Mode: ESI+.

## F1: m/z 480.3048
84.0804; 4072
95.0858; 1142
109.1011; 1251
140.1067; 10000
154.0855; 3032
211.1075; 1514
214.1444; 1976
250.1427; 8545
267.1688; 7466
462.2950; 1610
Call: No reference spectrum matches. Candidate ion formulas, none certain: C23H47NO7P+, score 0.62; C25H42N3O6+, score 0.35. The first would be C23H46NO7P as [M+H]+. Assuming C23H47NO7P+: fragments: 462.2950 C23H45NO6P+, 250.1427 C14H20NO3+, 214.1444 C11H20NO3+, 211.1075 C8H20O4P+, 154.0855 C8H12NO2+, 140.1067 C8H14NO+, 109.1011 C8H13+, 95.0858 C7H11+, 84.0804 C5H10N+. Mass differences fit H2O to 462.2950. RT 8.8 min.

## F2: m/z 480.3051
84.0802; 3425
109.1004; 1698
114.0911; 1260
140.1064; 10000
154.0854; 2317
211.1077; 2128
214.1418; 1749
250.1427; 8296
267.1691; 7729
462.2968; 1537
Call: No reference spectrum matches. Candidate ion formulas, none certain: C23H47NO7P+, score 0.69; C25H42N3O6+, score 0.23. The first would be C23H46NO7P as [M+H]+. Assuming C23H47NO7P+: peaks explained: 462.2968 C23H45NO6P+, 267.1691 C12H28O4P+, 250.1427 C14H20NO3+, 214.1418 C11H20NO3+, 211.1077 C8H20O4P+, 154.0854 C8H12NO2+, 140.1064 C8H14NO+, 114.0911 C6H12NO+, 109.1004 C8H13+, 84.0802 C5H10N+. Mass differences fit H2O to 462.2968. RT 8.8 min.

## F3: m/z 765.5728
100.0754; 5171 C5H10NO+
139.1112; 2004 C9H15O+
156.1377; 6855 C9H18NO+
210.1477; 898 C12H20NO2+
225.1589; 726 C12H21N2O2+
228.1583; 713 C12H22NO3+
365.2785; 3154
366.2820; 520
383.2891; 10000
384.2922; 2435
Call: Tentative composition C42H77N4O8+. Another ion of the same compound would help confirm this. Confidence 0.80. RT 9.0 min.

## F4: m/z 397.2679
109.1007; 5283 C8H13+
110.0602; 3877 C6H8NO+
114.0549; 7944 C5H8NO2+
123.1172; 4192 C9H15+
128.0706; 10000 C6H10NO2+
138.1264; 3813 C9H16N+
152.1059; 4329 C9H14NO+
166.1221; 4744 C10H16NO+
170.1166; 3513 C9H16NO2+
379.2567; 6475 C21H35N2O4+
Call: C21H37N2O5+; most likely C21H36N2O5 as [M+H]+. No structure assigned. Likely class: Carboxylic acids and derivatives. Confidence 0.84. RT 8.8 min.

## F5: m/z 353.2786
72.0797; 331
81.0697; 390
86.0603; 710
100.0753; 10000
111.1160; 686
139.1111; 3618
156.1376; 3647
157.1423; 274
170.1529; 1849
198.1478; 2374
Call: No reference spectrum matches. Candidate ion formulas, none certain: C20H37N2O3+, score 0.62. The first would be C20H36N2O3 as [M+H]+. Assuming C20H37N2O3+: main product ions: 198.1478 C11H20NO2+, 170.1529 C10H20NO+, 156.1376 C9H18NO+, 139.1111 C9H15O+, 111.1160 C8H15+, 100.0753 C5H10NO+, 86.0603 C4H8NO+. RT 9.1 min.

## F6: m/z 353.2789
67.0542; 480 C5H7+
81.0711; 695 C6H9+
109.1001; 657 C8H13+
127.1107; 1225 C8H15O+
144.1382; 3347 C8H18NO+
158.1587; 669
182.1529; 846 C11H20NO+
213.1604; 2273 C11H21N2O2+
227.1743; 1465 C12H23N2O2+
353.2786; 10000 precursor
Call: Tentative composition C20H37N2O3+. Confidence 0.53. RT 8.9 min.

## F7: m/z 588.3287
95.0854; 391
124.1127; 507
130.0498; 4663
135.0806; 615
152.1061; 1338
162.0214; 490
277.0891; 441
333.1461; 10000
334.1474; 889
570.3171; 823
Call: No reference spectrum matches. Candidate ion formulas, none certain: C29H51NO9P+, score 0.76; C31H51NNaO6S+, score 0.13. The first would be C29H50NO9P as [M+H]+. Assuming C29H51NO9P+: fragments: 570.3171 C29H49NO8P+, 333.1461 C15H26O6P+, 152.1061 C9H14NO+, 135.0806 C9H11O+, 130.0498 C5H8NO3+, 124.1127 C8H14N+. RT 8.8 min.

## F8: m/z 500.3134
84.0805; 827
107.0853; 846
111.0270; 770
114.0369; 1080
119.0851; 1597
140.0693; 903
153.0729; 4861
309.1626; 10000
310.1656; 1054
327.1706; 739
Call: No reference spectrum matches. Candidate ion formulas, none certain: C25H46N3O5S+, score 0.09. Fragments with one fitting formula: 107.0853 C8H11+, 84.0805 C5H10N+. RT 9.4 min.

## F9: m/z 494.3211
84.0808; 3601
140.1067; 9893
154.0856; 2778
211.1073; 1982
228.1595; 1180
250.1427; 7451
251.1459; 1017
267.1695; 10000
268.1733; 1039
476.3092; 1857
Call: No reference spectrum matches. Candidate ion formulas, none certain: C24H49NO7P+, score 0.74; C26H44N3O6+, score 0.25. The first would be C24H48NO7P as [M+H]+. Assuming C24H49NO7P+: main product ions: 476.3092 C24H47NO6P+, 267.1695 C12H28O4P+, 250.1427 C14H20NO3+, 228.1595 C12H22NO3+, 211.1073 C8H20O4P+, 154.0856 C8H12NO2+, 140.1067 C8H14NO+, 84.0808 C5H10N+. Mass differences fit H2O to 476.3092. RT 9.1 min.

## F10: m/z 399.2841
81.0707; 2084 C6H9+
86.0972; 1586 C5H12N+
100.0755; 1613 C5H10NO+
123.1158; 2622 C9H15+
126.1278; 3801 C8H16N+
154.1224; 6724 C9H16NO+
155.1175; 773 C8H15N2O+
156.1390; 2084 C9H18NO+
172.1322; 10000 C9H18NO2+
381.2769; 1547 C21H37N2O4+
Call: C21H39N2O5+; most likely C21H38N2O5 as [M+H]+. No structure assigned. Confidence 0.86. RT 9.0 min.

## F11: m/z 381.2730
69.0702; 1499 C5H9+
79.0559; 776
100.0751; 10000 C5H10NO+
111.1161; 776 C8H15+
139.1110; 3640 C9H15O+
156.1376; 4602 C9H18NO+
158.1538; 2751 C9H20NO+
198.1480; 1986 C11H20NO2+
208.1305; 1055
226.1447; 1055 C12H20NO3+
Call: Tentative composition C21H37N2O4+. Confidence 0.65. RT 8.9 min.

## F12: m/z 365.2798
70.0648; 412 C4H8N+
81.0691; 518 C6H9+
98.0596; 10000 C5H8NO+
109.1004; 565 C8H13+
122.0728; 424
123.1156; 813 C9H15+
137.0959; 2485 C9H13O+
154.1221; 5796 C9H16NO+
212.1643; 1025 C12H22NO2+
Call: Tentative composition C21H37N2O3+. Confidence 0.51. RT 9.3 min.

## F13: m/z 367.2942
72.0805; 349
81.0701; 773 C6H9+
100.0753; 10000 C5H10NO+
101.0793; 329
111.1173; 576 C8H15+
123.1158; 452 C9H15+
139.1115; 3113 C9H15O+
156.1378; 5098 C9H18NO+
184.1688; 1199 C11H22NO+
212.1639; 2295 C12H22NO2+
Call: Tentative composition C21H39N2O3+. Confidence 0.51. RT 9.4 min.

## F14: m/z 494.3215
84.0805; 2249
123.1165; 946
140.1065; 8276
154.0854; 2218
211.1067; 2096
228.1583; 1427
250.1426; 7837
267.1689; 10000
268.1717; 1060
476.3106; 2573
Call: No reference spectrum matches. Candidate ion formulas, none certain: C24H49NO7P+, score 0.70; C26H44N3O6+, score 0.29. The first would be C24H48NO7P as [M+H]+. Assuming C24H49NO7P+: fragments: 476.3106 C24H47NO6P+, 267.1689 C12H28O4P+, 250.1426 C14H20NO3+, 228.1583 C12H22NO3+, 154.0854 C8H12NO2+, 140.1065 C8H14NO+, 123.1165 C9H15+, 84.0805 C5H10N+. Mass differences fit H2O to 476.3106. RT 9.1 min.

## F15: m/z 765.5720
100.0753; 5317 C5H10NO+
139.1117; 1509 C9H15O+
156.1378; 7368 C9H18NO+
157.1413; 471
210.1486; 399
225.1593; 424 C12H21N2O2+
228.1595; 470 C12H22NO3+
365.2789; 1801 C21H37N2O3+
383.2893; 10000
384.2921; 1836
Call: C42H77N4O8+; most likely C21H38N2O4 as [2M+H]+. No structure assigned. Another ion of the same compound would help confirm this. Confidence 0.70. RT 9.0 min.

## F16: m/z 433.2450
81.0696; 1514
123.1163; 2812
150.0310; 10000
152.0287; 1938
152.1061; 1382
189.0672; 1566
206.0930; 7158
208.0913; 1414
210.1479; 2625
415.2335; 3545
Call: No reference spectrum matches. Candidate ion formulas, none certain: C22H33N4O5+, score 0.18. Mass differences fit H2O to 415.2335. RT 8.7 min.

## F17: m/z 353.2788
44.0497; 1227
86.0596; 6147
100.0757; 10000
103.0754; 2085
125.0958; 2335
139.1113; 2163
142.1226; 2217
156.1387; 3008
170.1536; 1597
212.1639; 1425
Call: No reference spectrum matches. Candidate ion formulas, none certain: C20H37N2O3+, score 0.83. The first would be C20H36N2O3 as [M+H]+. Assuming C20H37N2O3+: assigned ions: 212.1639 C12H22NO2+, 170.1536 C10H20NO+, 156.1387 C9H18NO+, 142.1226 C8H16NO+, 139.1113 C9H15O+, 125.0958 C8H13O+, 103.0754 C5H11O2+, 100.0757 C5H10NO+, 86.0596 C4H8NO+, 44.0497 C2H6N+. RT 9.1 min.

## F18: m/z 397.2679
81.0694; 2690 C6H9+
114.0546; 10000 C5H8NO2+
123.1165; 3584 C9H15+
124.1120; 3286 C8H14N+
152.1064; 6924 C9H14NO+
153.0907; 2859 C9H13O2+
170.1167; 4668 C9H16NO2+
210.1482; 3333 C12H20NO2+
239.1380; 2637 C12H19N2O3+
379.2578; 4065 C21H35N2O4+
Call: C21H37N2O5+; most likely C21H36N2O5 as [M+H]+. No structure assigned. Likely class: Carboxylic acids and derivatives. Confidence 0.87. RT 8.9 min.

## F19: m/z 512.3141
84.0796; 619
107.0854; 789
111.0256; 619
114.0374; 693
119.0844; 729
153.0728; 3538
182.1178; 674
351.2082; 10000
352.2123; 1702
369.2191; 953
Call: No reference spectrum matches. Formula: undetermined. Fragments with one fitting formula: 107.0854 C8H11+, 84.0796 C5H10N+. RT 9.3 min.

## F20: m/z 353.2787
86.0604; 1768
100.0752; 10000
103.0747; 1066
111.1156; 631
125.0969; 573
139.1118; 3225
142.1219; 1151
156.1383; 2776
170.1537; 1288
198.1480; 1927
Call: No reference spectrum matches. Candidate ion formulas, none certain: C20H37N2O3+, score 0.62. The first would be C20H36N2O3 as [M+H]+. Assuming C20H37N2O3+: peaks explained: 198.1480 C11H20NO2+, 170.1537 C10H20NO+, 156.1383 C9H18NO+, 142.1219 C8H16NO+, 139.1118 C9H15O+, 125.0969 C8H13O+, 111.1156 C8H15+, 103.0747 C5H11O2+, 100.0752 C5H10NO+, 86.0604 C4H8NO+. RT 9.1 min.

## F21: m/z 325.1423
165.0702; 1877 C13H9+
167.0858; 4312 C13H11+
177.0702; 2976 C14H9+
178.0767; 5771
179.0836; 3101 C14H11+
195.0794; 1349 C14H11O+
223.0741; 10000 C15H11O2+
233.0585; 5259
251.0711; 3672 C16H11O3+
251.1056; 4993 C17H15O2+
Call: [M+H]+ of C20H20O4; best candidate, uncertain: diethyl (E)-2,3-diphenylbut-2-enedioate, CCOC(=O)C(=C(C(=O)OCC)c1ccccc1)c1ccccc1. Confidence 0.56. RT 9.5 min.
Possible structures for C20H20O4 [M+H]+ (probability): diethyl (E)-2,3-diphenylbut-2-enedioate, CCOC(=O)C(=C(C(=O)OCC)c1ccccc1)c1ccccc1 (56%) | not listed (44%)

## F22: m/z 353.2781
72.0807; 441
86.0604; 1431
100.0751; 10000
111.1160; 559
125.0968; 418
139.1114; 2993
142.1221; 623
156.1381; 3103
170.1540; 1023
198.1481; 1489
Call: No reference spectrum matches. Candidate ion formulas, none certain: C20H37N2O3+, score 0.48. Fragments with one fitting formula: 111.1160 C8H15+, 86.0604 C4H8NO+. RT 9.1 min.

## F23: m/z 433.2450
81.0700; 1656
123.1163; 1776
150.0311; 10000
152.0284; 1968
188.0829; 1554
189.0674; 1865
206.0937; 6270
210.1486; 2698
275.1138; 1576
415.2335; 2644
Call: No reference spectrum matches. Formula: undetermined. Mass differences fit H2O to 415.2335. Fragments with one fitting formula: 81.0700 C6H9+. RT 8.8 min.

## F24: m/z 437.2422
168.0788; 509
169.0754; 10000 C11H9N2+
170.0782; 637
183.1029; 1306 C10H15O3+
196.1099; 735
197.1162; 2311 C11H17O3+
223.1214; 1952 C15H15N2+
224.1252; 372
437.2423; 1967 precursor
Call: Tentative composition C26H33N2O4+. Confidence 0.57. RT 9.5 min.

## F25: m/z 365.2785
81.0698; 2944 C6H9+
100.0756; 6284 C5H10NO+
111.1169; 1864 C8H15+
123.1162; 4343 C9H15+
139.1113; 10000 C9H15O+
156.1376; 6426 C9H18NO+
210.1482; 5283 C12H20NO2+
225.1589; 2866 C12H21N2O2+
227.1721; 1234
365.2786; 2211 precursor
Call: Tentative composition C21H37N2O3+. Possibly formed in the source. Confidence 0.89. RT 9.0 min.

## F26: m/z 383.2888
60.0446; 364
81.0699; 722 C6H9+
123.1163; 583 C9H15+
156.1378; 10000 C9H18NO+
157.1410; 660
158.1535; 3120 C9H20NO+
172.1690; 2231 C10H22NO+
200.1633; 399
228.1592; 558 C12H22NO3+
365.2810; 363
Call: Tentative composition C21H39N2O4+. Confidence 0.85. RT 9.1 min.

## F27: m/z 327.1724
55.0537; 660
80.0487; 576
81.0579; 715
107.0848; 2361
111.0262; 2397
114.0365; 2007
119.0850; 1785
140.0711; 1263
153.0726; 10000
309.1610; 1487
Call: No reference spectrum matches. Candidate ion formulas, none certain: C16H27N2O3S+, score 0.59. The first would be C16H26N2O3S as [M+H]+. Assuming C16H27N2O3S+: fragment formulas: 309.1610 C16H25N2O2S+, 153.0726 C9H13S+, 140.0711 C7H10NO2+, 119.0850 C9H11+, 114.0365 C5H8NS+, 111.0262 C6H7S+, 107.0848 C8H11+, 80.0487 C5H6N+, 55.0537 C4H7+. Mass differences fit H2O to 309.1610. RT 9.4 min.

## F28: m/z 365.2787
81.0700; 4575 C6H9+
87.0548; 1614 C3H7N2O+
100.0754; 7847 C5H10NO+
111.1162; 1637 C8H15+
123.1166; 3452 C9H15+
139.1113; 10000 C9H15O+
156.1375; 5269 C9H18NO+
210.1473; 7251 C12H20NO2+
225.1586; 3789 C12H21N2O2+
365.2787; 2478 precursor
Call: Tentative composition C21H37N2O3+. Possibly formed in the source. Confidence 0.88. RT 9.0 min.

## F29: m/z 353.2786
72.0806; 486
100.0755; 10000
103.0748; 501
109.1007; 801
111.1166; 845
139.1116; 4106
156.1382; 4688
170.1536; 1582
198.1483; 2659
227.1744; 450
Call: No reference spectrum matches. Candidate ion formulas, none certain: C20H37N2O3+, score 0.60. The first would be C20H36N2O3 as [M+H]+. Assuming C20H37N2O3+: fragments: 227.1744 C12H23N2O2+, 198.1483 C11H20NO2+, 170.1536 C10H20NO+, 156.1382 C9H18NO+, 139.1116 C9H15O+, 111.1166 C8H15+, 109.1007 C8H13+, 103.0748 C5H11O2+, 100.0755 C5H10NO+, 72.0806 C4H10N+. RT 9.1 min.

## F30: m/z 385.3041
60.0444; 639 C2H6NO+
81.0692; 2023 C6H9+
84.0804; 977 C5H10N+
86.0957; 3430 C5H12N+
123.1162; 2822 C9H15+
140.1428; 6846 C9H18N+
158.1534; 2600 C9H20NO+
209.1639; 1168 C12H21N2O+
349.2832; 10000 C21H37N2O2+
350.2879; 1229
Call: C21H41N2O4+; most likely C21H40N2O4 as [M+H]+. No structure assigned. This scan alone may not settle the call. Confidence 0.89. RT 8.9 min.

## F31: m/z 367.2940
72.0813; 401 C4H10N+
81.0699; 1085 C6H9+
100.0754; 10000 C5H10NO+
111.1162; 578 C8H15+
123.1165; 608 C9H15+
139.1114; 3550 C9H15O+
156.1381; 4702 C9H18NO+
184.1692; 1500 C11H22NO+
212.1638; 2190 C12H22NO2+
227.1757; 291
Call: Tentative composition C21H39N2O3+. Confidence 0.51. RT 9.4 min.

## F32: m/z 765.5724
100.0753; 5420 C5H10NO+
139.1112; 1864 C9H15O+
156.1377; 7021 C9H18NO+
210.1481; 651 C12H20NO2+
225.1585; 586 C12H21N2O2+
228.1582; 511 C12H22NO3+
351.2989; 859
365.2784; 2603
383.2892; 10000
384.2922; 2192
Call: Tentative composition C42H77N4O8+. Another ion of the same compound would help confirm this. Confidence 0.77. RT 9.0 min.

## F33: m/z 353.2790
81.0692; 1033 C6H9+
109.1003; 563 C8H13+
127.1114; 883 C8H15O+
144.1374; 3245 C8H18NO+
156.1374; 695 C9H18NO+
182.1551; 620 C11H20NO+
210.1489; 535 C12H20NO2+
213.1585; 1151 C11H21N2O2+
227.1742; 1760 C12H23N2O2+
353.2778; 10000 precursor
Call: Tentative composition C20H37N2O3+. Confidence 0.53. RT 8.9 min.

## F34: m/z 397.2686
81.0696; 2744 C6H9+
114.0545; 10000 C5H8NO2+
123.1157; 4480 C9H15+
124.1116; 2134 C8H14N+
152.1060; 6450 C9H14NO+
153.0897; 2036 C9H13O2+
170.1164; 5166 C9H16NO2+
210.1473; 3335 C12H20NO2+
239.1381; 2637 C12H19N2O3+
379.2568; 4685 C21H35N2O4+
Call: C21H37N2O5+; most likely C21H36N2O5 as [M+H]+. No structure assigned. Likely class: Carboxylic acids and derivatives. Confidence 0.87. RT 8.9 min.

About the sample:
Species: Streptomyces coelicolor
MS platform: ESI-qQTOF Impact II
Extract: ethyl acetate crude extract
Strain: M1146-epn/tmc
Method: positive mode LC-MS/MS
Genotype: heterologous expression of epn/tmc cluster
Medium: A1 medium
Project: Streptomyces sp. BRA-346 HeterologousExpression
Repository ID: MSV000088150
